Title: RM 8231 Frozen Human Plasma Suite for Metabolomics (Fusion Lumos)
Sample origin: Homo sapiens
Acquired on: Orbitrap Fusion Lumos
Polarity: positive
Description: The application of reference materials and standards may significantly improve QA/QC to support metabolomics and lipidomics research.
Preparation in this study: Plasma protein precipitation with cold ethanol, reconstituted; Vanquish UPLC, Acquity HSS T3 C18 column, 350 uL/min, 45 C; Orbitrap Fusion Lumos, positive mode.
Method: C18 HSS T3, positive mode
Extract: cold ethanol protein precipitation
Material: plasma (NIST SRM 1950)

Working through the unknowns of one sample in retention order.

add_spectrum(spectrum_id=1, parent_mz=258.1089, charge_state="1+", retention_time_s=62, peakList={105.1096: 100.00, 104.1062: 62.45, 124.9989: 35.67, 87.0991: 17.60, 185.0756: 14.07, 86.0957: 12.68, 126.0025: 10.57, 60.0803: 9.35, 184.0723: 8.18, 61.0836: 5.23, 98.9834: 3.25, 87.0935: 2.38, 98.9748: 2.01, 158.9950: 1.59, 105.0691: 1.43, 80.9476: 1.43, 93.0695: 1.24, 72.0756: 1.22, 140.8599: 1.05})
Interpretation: Ion formula C8H21NO6P+; adduct and structure open. Some main peaks are unassigned, so the spectrum may be mixed.

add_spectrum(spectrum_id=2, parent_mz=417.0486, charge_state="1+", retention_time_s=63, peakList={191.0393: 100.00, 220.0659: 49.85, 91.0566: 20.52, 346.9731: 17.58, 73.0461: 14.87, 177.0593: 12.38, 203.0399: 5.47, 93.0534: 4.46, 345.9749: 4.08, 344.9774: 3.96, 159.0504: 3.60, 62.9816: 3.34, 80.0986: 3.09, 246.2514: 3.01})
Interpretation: Formula candidates: C20H12F3N2O3S+ 0.89. If right, neutral C20H11F3N2O3S, [M+H]+. If C20H12F3N2O3S+: fragment formulas: 203.0399 C11H5F2N2+, 191.0393 C10H5F2N2+.

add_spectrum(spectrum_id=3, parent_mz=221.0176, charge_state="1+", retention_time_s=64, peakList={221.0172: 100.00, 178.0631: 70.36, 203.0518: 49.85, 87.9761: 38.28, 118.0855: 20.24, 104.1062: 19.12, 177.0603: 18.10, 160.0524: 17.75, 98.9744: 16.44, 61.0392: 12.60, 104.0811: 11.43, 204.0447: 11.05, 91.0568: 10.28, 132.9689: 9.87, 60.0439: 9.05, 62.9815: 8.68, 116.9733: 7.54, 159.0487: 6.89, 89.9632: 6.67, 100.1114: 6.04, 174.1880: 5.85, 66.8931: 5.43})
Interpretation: Ion formula C5H11NaO6P+; adduct and structure open. May be an in-source fragment. Some main peaks are unassigned, so the spectrum may be mixed.

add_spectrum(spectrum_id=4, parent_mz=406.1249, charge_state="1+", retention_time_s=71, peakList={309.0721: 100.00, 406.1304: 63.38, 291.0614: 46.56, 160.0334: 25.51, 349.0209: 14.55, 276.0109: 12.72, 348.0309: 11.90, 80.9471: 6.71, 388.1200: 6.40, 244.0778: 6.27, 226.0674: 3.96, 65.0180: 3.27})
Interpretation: Formula candidates: C21H21NNaO6+ 0.21.

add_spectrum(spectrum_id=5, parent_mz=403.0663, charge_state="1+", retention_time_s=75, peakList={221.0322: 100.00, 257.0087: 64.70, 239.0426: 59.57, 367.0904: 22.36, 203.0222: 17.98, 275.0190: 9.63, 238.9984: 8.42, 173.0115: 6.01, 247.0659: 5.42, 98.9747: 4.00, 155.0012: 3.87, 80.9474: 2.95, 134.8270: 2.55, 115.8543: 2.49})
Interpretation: Precursor loses C6H10O4 to 257.0087.

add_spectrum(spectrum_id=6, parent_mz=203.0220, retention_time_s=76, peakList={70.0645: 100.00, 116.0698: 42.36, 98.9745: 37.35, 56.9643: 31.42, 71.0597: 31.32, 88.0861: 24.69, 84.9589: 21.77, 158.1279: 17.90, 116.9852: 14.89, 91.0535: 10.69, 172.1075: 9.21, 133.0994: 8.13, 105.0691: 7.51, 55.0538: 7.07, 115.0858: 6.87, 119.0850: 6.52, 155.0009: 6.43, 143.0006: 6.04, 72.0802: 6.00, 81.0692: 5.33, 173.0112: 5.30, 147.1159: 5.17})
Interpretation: Precursor loses C6H10O4 to 56.9643. Fragments with one fitting formula: 71.0597 C3H7N2+, 70.0645 C4H8N+, 55.0538 C4H7+.

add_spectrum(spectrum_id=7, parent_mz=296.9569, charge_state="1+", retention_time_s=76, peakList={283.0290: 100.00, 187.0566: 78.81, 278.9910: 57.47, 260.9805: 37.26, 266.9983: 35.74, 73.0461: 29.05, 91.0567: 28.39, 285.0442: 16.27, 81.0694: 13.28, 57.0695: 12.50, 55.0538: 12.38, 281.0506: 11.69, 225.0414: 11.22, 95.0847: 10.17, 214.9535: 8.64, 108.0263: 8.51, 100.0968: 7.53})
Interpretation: Precursor loses HCl to 260.9805. Fragments with one fitting formula: 95.0847 C7H11+, 81.0694 C6H9+, 57.0695 C4H9+, 55.0538 C4H7+.

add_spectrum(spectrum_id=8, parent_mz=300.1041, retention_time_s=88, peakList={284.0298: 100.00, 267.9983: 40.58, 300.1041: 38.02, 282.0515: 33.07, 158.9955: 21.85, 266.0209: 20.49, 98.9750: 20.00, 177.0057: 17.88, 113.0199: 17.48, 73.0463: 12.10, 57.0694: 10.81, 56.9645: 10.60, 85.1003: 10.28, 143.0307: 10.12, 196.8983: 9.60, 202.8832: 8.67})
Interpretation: Ion formula C11H19NNaO7+; adduct and structure open. Another ion of the same compound would help confirm this.

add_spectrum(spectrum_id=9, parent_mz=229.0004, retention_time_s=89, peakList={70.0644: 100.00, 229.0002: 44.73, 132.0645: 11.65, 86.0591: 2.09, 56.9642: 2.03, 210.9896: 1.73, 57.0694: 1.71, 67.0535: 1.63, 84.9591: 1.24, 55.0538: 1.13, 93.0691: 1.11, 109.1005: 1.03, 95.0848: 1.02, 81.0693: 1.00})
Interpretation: No annotation.

add_spectrum(spectrum_id=10, parent_mz=267.1078, retention_time_s=90, peakList={57.0694: (100.00, "C4H9+"), 81.0690: (72.90, "C6H9+"), 67.0536: (68.80, "C5H7+"), 110.0703: (60.50, "C5H8N3+"), 84.9589: 52.98, 95.0847: (49.78, "C7H11+"), 55.0537: (48.27, "C4H7+"), 71.0849: (47.51, "C5H11+"), 98.9745: 38.92, 221.0315: 33.45, 69.0694: (31.27, "C5H9+"), 109.1004: (30.59, "C8H13+"), 239.0429: 23.44, 176.9874: 23.25, 85.1006: 21.41, 155.0016: 19.82, 83.0850: (18.26, "C6H11+"), 56.9643: 18.25, 143.0165: 16.46, 102.9529: 13.61})
Interpretation: C11H15N4O4+; most likely C11H14N4O4 as [M+H]+. No structure assigned. Confidence 0.72.
Ranked candidates for C11H14N4O4 [M+H]+: O=C1CCC(C(=O)NC(Cc2cnc[nH]2)C(=O)O)N1 10% | other 90%

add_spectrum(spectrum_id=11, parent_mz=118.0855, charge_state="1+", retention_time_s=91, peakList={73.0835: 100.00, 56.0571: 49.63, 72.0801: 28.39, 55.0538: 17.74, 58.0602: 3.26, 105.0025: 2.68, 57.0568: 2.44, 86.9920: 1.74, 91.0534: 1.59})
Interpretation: Ion formula C5H12NO2+; adduct and structure open. Some main peaks are unassigned, so the spectrum may be mixed.

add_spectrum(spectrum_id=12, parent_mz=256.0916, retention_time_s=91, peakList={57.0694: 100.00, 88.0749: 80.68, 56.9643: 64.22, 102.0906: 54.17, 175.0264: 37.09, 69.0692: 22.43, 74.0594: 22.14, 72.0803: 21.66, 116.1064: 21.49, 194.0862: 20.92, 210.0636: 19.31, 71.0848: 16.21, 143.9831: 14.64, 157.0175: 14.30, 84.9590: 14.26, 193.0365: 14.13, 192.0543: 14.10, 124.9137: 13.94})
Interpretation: Ion formula probably C10H14N3O5+. This spectrum alone may not be enough to confirm it.

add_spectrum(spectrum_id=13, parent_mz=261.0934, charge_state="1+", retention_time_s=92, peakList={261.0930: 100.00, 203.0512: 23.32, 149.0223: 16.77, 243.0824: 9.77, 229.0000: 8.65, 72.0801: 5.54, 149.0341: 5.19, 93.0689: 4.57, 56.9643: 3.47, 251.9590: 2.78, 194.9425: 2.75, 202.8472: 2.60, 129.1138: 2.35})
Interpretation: Precursor loses H2O to 243.0824. Fragments with one fitting formula: 93.0689 C7H9+, 72.0801 C4H10N+.

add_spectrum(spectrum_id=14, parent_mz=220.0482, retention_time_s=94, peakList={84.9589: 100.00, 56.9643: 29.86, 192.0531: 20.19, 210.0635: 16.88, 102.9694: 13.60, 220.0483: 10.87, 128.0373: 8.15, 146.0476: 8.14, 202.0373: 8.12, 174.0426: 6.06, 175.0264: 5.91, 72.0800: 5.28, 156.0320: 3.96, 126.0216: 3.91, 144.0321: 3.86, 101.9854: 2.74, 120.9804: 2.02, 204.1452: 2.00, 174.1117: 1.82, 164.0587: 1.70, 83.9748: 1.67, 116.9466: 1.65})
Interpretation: Reads as calcium adduct ion (CaC6H14NO5+). Confidence 0.75.

add_spectrum(spectrum_id=15, parent_mz=203.1493, retention_time_s=95, peakList={56.9643: 100.00, 70.0645: (78.59, "C4H8N+"), 84.0801: (63.63, "C5H10N+"), 98.0956: (39.27, "C6H12N+"), 116.0697: (32.96, "C5H10NO2+"), 84.9590: 30.24, 71.0598: (28.43, "C3H7N2+"), 140.9850: 23.50, 158.9955: 18.25, 143.1169: (16.07, "C7H15N2O+"), 130.0854: (14.62, "C6H12NO2+"), 88.0861: (12.91, "C3H10N3+"), 91.0534: 10.30, 161.1285: 8.62, 119.0850: 8.37, 172.1071: (8.22, "C7H14N3O2+"), 55.0539: (7.88, "C4H7+"), 177.0055: 7.85, 105.0693: 7.62, 81.0691: (7.43, "C6H9+"), 147.1153: 7.23, 158.1284: (7.13, "C7H16N3O+")})
Interpretation: C8H19N4O2+; most likely C8H18N4O2 as [M+H]+. No structure assigned. Likely class: Carboxylic acids and derivatives. Confidence 0.83.
Ranked candidates for C8H18N4O2 [M+H]+: Symmetric dimethylarginine, CN=C(NC)NCCCC(N)C(=O)O 11% | other 89%
